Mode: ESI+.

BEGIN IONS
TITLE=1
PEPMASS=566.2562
110.0711 35 C5H8N3+
115.0899 23
129.1031 29
136.0764 37
166.0826 30
185.0520 27
199.0759 31
201.1227 24 C9H17N2O3+
215.1371 23
216.0968 56 C8H14N3O4+
217.0989 22
226.1164 36
244.0930 100
263.1409 21
306.1424 37
374.2167 21
384.1479 44 C13H23N5NaO7+ (loss of C14H14)
445.1767 23
END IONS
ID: Best ion formula, uncertain: C27H37N5NaO7+. Another ion of the same compound would help confirm this. Elutes at 3.0 min.

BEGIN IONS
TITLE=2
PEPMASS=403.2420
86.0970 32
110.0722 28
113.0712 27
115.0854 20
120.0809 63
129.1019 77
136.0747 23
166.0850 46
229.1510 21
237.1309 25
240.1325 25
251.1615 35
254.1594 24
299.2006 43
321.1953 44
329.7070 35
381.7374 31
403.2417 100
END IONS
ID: Small ions: 129.1019 C6H13N2O+, 120.0809 C8H10N+, 115.0854 C5H11N2O+, 113.0712 C5H9N2O+. Often a marker: 120.0809 (phenylalanine immonium); isomers are possible. No confident formula. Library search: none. Elutes at 3.1 min.

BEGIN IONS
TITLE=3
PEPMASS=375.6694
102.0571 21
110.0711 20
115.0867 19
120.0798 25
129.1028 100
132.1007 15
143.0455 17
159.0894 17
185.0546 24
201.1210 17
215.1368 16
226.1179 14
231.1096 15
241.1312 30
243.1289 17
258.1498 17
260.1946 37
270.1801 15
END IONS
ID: Small ions: 120.0798 C8H10N+, 115.0867 C5H11N2O+. Often a marker: 120.0798 (phenylalanine immonium); isomers are possible. No confident formula. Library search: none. Elutes at 3.1 min.

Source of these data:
Species: Homo sapiens
MS platform: maXis
Method: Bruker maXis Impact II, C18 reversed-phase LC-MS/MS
Material: sputum
Clinical group: cystic fibrosis
Extract: ethyl acetate and methanol
Dataset: Longitudinal CF Sputum Samples
